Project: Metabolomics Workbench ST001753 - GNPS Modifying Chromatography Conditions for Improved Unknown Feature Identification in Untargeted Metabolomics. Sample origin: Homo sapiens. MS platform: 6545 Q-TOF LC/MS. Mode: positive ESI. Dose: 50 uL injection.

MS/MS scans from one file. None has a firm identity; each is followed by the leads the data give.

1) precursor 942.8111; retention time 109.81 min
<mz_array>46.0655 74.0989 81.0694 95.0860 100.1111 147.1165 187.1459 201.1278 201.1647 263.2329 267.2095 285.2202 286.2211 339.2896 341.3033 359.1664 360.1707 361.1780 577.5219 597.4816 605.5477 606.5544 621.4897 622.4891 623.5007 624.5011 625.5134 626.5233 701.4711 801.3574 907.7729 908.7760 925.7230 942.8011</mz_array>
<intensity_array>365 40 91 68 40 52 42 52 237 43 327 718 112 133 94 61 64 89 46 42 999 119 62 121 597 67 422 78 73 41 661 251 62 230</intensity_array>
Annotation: Fragments with one fitting formula: 147.1165 C11H15+, 81.0694 C6H9+, 46.0655 C2H8N+.

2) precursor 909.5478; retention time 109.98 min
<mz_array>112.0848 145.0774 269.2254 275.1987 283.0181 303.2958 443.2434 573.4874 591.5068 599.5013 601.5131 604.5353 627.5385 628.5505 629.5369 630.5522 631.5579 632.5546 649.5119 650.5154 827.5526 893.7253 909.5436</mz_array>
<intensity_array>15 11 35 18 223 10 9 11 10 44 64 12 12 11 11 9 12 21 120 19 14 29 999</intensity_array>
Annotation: Likely the lipid PI 38:4 (C47H83O13P, [M+Na]+). (p = 0.76).
Peaks:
m/z 269.2254 C20H29+
m/z 275.1987 C16H28NaO2+
m/z 283.0181 C6H13NaO9P+
m/z 443.2434 C26H35O6+
m/z 573.4874 C37H65O4+
m/z 909.5436 C47H83NaO13P+ precursor

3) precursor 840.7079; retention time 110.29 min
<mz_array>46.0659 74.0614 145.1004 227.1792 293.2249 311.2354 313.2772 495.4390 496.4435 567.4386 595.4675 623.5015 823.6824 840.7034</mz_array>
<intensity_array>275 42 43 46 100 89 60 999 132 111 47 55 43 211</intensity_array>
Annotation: Best ion formula, uncertain: C53H94NO6+. (p = 0.81).
Peaks:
m/z 145.1004 C11H13+
m/z 227.1792 C17H23+
m/z 495.4390 C31H59O4+
m/z 567.4386 C37H59O4+
m/z 623.5015 C41H67O4+
m/z 823.6824 C53H91O6+ loss of NH3
m/z 840.7034 C53H94NO6+ precursor

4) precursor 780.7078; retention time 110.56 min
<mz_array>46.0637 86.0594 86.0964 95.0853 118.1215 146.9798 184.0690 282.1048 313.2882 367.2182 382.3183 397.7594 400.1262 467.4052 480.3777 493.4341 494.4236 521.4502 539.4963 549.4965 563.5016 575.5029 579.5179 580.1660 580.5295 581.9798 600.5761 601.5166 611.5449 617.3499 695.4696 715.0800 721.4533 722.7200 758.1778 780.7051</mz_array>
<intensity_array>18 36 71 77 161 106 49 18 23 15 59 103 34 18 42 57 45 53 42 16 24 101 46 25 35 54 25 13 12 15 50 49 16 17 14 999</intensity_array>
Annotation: Fragments with one fitting formula: 95.0853 C7H11+, 86.0964 C5H12N+, 86.0594 C4H8NO+.

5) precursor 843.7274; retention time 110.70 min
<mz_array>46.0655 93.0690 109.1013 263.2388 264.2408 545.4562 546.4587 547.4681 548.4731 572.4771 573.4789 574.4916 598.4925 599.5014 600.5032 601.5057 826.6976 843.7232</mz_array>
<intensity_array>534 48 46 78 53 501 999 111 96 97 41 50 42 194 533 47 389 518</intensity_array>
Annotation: Losses from the precursor: NH3 to 826.6976. Fragments with one fitting formula: 46.0655 C2H8N+.

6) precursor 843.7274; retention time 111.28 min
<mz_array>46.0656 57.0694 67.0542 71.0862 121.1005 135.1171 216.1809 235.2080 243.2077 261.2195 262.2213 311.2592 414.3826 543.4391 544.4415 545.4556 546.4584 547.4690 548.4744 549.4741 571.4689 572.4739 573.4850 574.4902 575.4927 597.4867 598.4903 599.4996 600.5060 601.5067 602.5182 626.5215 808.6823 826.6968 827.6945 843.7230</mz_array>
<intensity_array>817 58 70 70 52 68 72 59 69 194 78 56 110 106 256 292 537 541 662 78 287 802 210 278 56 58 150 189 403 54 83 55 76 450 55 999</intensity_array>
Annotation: Losses from the precursor: NH3 to 826.6968. Fragments with one fitting formula: 135.1171 C10H15+, 121.1005 C9H13+, 67.0542 C5H7+, 57.0694 C4H9+, 46.0656 C2H8N+.

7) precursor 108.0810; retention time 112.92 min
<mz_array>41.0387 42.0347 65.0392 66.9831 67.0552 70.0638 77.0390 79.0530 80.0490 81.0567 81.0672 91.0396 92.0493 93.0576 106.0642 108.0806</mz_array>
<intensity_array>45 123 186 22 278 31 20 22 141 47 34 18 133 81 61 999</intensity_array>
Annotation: The ion is C7H10N+. Likely class: Pyridines and derivatives. (p = 1.00).
Peaks:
m/z 41.0387 C3H5+ loss of C4H5N
m/z 42.0347 C2H4N+ loss of C5H6
m/z 65.0392 C5H5+ loss of C2H5N
m/z 77.0390 C6H5+ loss of CH5N
m/z 80.0490 C5H6N+ loss of C2H4
m/z 92.0493 C6H6N+ loss of CH4
m/z 93.0576 C6H7N+•
m/z 108.0806 C7H10N+ precursor

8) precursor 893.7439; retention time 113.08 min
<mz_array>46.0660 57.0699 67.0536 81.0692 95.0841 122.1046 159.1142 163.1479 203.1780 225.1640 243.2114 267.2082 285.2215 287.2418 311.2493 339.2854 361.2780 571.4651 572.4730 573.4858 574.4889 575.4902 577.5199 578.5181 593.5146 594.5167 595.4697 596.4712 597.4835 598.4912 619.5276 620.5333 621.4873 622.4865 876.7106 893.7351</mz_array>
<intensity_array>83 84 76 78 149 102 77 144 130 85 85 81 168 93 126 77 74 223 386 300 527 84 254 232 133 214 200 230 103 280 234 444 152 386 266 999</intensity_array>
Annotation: Fragments with one fitting formula: 163.1479 C12H19+, 67.0536 C5H7+, 57.0699 C4H9+.

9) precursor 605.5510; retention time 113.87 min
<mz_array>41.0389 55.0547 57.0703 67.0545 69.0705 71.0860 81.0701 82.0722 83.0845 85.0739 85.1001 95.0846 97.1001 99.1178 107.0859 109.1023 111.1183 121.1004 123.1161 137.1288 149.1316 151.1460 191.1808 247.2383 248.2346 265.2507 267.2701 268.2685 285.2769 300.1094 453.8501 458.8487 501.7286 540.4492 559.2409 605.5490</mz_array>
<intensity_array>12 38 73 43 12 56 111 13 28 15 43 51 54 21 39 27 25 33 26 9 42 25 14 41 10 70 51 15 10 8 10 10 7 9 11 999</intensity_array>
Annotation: Best ion formula, uncertain: C39H73O4+. Likely class: Glycerolipids. (p = 0.81).
Peaks:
m/z 41.0389 C3H5+
m/z 55.0547 C4H7+
m/z 57.0703 C4H9+
m/z 67.0545 C5H7+
m/z 69.0705 C5H9+
m/z 71.0860 C5H11+
m/z 81.0701 C6H9+
m/z 83.0845 C6H11+
m/z 85.1001 C6H13+
m/z 95.0846 C7H11+
m/z 97.1001 C7H13+
m/z 107.0859 C8H11+
m/z 121.1004 C9H13+
m/z 123.1161 C9H15+
m/z 149.1316 C11H17+
m/z 605.5490 C39H73O4+ precursor

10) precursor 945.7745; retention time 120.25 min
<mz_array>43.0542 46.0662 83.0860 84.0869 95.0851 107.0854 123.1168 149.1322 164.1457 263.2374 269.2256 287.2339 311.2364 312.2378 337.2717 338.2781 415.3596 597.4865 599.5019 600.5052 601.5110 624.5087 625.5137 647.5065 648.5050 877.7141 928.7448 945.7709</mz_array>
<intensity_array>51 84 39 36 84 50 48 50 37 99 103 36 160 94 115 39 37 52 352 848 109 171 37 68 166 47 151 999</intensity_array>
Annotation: Losses from the precursor: NH3 to 928.7448. Fragments with one fitting formula: 149.1322 C11H17+, 123.1168 C9H15+, 107.0854 C8H11+, 95.0851 C7H11+, 43.0542 C3H7+.

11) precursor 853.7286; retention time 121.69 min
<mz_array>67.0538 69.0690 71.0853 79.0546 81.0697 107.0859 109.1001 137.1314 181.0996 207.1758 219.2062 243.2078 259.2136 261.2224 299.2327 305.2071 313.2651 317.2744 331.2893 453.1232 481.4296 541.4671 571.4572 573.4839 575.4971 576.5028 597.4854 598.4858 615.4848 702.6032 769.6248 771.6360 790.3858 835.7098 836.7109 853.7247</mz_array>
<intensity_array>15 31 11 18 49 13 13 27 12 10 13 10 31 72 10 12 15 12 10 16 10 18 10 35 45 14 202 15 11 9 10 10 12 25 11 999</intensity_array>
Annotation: C55H97O6+; most likely C55H96O6 as [M+H]+. No structure assigned. Likely class: Glycerolipids. (p = 0.76).
Peaks:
m/z 67.0538 C5H7+
m/z 69.0690 C5H9+
m/z 71.0853 C5H11+
m/z 79.0546 C6H7+
m/z 81.0697 C6H9+
m/z 107.0859 C8H11+
m/z 109.1001 C8H13+
m/z 137.1314 C10H17+
m/z 597.4854 C39H65O4+
m/z 853.7247 C55H97O6+ precursor

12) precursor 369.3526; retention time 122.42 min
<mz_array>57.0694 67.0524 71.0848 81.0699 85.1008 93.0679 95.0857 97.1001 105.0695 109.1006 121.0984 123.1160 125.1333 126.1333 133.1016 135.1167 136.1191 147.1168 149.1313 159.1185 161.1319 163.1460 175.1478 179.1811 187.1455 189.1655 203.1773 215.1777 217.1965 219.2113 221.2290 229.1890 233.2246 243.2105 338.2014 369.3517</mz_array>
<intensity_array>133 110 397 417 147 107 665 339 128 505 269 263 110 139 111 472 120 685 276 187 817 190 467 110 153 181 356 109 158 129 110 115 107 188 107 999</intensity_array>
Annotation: Tentatively 5-beta-cholestan-3-beta,6-beta-diol, CC(C)CCCC(C)C1CCC2C3CC(O)C4CC(O)CCC4(C)C3CCC12C or a related isomer (C27H48O2, [M+H-2H2O]+). Likely class: Steroids and steroid derivatives. (p = 0.65).
Peaks:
m/z 57.0694 C4H9+
m/z 71.0848 C5H11+
m/z 81.0699 C6H9+
m/z 85.1008 C6H13+
m/z 95.0857 C7H11+
m/z 97.1001 C7H13+
m/z 105.0695 C8H9+
m/z 109.1006 C8H13+
m/z 123.1160 C9H15+
m/z 125.1333 C9H17+
m/z 133.1016 C10H13+
m/z 135.1167 C10H15+
m/z 147.1168 C11H15+
m/z 161.1319 C12H17+
m/z 175.1478 C13H19+
m/z 219.2113 C16H27+
m/z 243.2105 C18H27+
m/z 369.3517 C27H45+ precursor

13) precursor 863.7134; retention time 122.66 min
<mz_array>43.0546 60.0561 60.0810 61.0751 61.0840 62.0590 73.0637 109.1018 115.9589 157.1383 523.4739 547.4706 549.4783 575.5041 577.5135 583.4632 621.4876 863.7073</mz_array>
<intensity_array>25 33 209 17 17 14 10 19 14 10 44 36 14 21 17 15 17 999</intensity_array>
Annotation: Fragments with one fitting formula: 60.0810 C3H10N+, 43.0546 C3H7+.

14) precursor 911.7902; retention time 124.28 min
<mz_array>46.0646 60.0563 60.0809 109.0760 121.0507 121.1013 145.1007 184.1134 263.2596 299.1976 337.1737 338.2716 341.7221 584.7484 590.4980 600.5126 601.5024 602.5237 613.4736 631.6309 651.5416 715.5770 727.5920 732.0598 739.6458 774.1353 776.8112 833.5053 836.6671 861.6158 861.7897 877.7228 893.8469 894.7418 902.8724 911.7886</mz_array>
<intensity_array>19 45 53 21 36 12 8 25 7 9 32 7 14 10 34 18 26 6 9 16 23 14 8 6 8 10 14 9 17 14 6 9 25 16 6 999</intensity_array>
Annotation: Fragments with one fitting formula: 145.1007 C11H13+, 121.1013 C9H13+, 121.0507 C5H5N4+, 109.0760 C6H9N2+, 60.0809 C3H10N+, 46.0646 C2H8N+.

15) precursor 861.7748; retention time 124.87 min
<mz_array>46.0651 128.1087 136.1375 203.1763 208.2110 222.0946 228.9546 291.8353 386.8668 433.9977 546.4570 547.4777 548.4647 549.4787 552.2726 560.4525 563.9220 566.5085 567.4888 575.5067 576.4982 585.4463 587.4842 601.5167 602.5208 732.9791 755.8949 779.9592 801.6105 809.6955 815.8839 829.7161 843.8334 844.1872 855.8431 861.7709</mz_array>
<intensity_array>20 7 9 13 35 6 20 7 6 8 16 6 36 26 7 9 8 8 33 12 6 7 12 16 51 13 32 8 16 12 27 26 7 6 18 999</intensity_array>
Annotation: Best ion formula, uncertain: C54H102NO6+. What was isolated is the M+1 isotope of that ion.
